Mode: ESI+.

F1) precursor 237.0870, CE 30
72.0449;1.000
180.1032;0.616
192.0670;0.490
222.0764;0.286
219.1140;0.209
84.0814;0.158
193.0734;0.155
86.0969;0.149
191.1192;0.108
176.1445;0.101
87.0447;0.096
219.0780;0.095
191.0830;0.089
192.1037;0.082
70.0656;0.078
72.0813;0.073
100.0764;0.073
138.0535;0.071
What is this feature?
Best ion formula, uncertain: C11H13N2O4+. A better scan would help confirm this.
Peaks:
70.0656 C4H8N+
72.0449 C3H6NO+
84.0814 C5H10N+
87.0447 C4H7O2+
100.0764 C5H10NO+
191.0830 C10H11N2O2+ (CH2O2 lost)
192.0670 C10H10NO3+ (CH3NO lost)
219.0780 C11H11N2O3+ (H2O lost)

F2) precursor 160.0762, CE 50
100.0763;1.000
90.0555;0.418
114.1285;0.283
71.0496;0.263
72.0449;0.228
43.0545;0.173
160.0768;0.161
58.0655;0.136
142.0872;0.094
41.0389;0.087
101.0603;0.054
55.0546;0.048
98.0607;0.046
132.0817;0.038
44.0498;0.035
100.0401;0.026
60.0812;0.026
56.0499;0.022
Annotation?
Composition C10H10NO+; not identified further. A better scan would help confirm this.

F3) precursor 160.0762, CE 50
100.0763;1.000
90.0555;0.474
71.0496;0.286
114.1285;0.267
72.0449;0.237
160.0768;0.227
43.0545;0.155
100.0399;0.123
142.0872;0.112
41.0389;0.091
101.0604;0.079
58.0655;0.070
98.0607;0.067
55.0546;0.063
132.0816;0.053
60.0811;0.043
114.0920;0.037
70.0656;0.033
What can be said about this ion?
Composition C10H10NO+; not identified further. A better scan would help confirm this.

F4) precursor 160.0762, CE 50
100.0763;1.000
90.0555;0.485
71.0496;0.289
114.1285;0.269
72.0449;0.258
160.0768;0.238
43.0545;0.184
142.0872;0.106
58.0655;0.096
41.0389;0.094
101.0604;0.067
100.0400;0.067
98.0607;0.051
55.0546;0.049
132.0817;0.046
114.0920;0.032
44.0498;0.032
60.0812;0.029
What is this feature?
Composition C10H10NO+; not identified further. A better scan would help confirm this.

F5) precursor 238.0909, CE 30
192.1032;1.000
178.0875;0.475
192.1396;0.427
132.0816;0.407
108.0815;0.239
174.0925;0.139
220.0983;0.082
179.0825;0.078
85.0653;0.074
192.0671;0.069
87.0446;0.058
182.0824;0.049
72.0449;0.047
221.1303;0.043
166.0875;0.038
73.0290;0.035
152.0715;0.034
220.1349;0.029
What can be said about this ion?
Fragments with one fitting formula: 132.0816 C9H10N+, 108.0815 C7H10N+, 87.0446 C4H7O2+, 85.0653 C5H9O+.

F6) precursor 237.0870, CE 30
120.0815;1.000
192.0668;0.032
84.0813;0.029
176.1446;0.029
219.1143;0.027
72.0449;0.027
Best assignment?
Best ion formula, uncertain: C11H13N2O4+. A better scan would help confirm this.
Peaks:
120.0815 C8H10N+

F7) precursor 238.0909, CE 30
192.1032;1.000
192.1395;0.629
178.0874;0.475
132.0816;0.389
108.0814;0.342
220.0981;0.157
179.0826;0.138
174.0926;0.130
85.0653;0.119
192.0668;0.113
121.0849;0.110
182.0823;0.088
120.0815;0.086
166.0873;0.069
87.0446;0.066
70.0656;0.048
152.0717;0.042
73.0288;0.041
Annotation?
Fragments with one fitting formula: 166.0873 C9H12NO2+, 132.0816 C9H10N+, 120.0815 C8H10N+, 108.0814 C7H10N+, 87.0446 C4H7O2+, 85.0653 C5H9O+.

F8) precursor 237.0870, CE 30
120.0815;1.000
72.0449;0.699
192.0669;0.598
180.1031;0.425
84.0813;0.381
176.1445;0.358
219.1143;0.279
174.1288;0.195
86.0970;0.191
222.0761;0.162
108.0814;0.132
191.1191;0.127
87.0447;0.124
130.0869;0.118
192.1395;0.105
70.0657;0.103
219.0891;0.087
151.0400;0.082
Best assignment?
Best ion formula, uncertain: C11H13N2O4+. A better scan would help confirm this.
Peaks:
70.0657 C4H8N+
72.0449 C3H6NO+
84.0813 C5H10N+
87.0447 C4H7O2+
108.0814 C7H10N+
120.0815 C8H10N+
151.0400 C8H7O3+ (C3H6N2O lost)
192.0669 C10H10NO3+ (CH3NO lost)

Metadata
Acquired on: Thermo Orbitrap Exploris 480
Study design: Fecal samples from ME/CFS patients and healthy controls were analysed with a fast targeted LC-MS method for bacterial indole derivatives of tryptophan degradation. The study asks whether indole diversity can separate patients from controls.
Sample: extract: 50% methanol, C18 solid phase extraction; clinical group: ME/CFS patient; material: feces; chromatography: Reversed phase; CORTECS UPLC T3 (50 x 2.1mm, 1.6um); sample source: Fecal sample
Project: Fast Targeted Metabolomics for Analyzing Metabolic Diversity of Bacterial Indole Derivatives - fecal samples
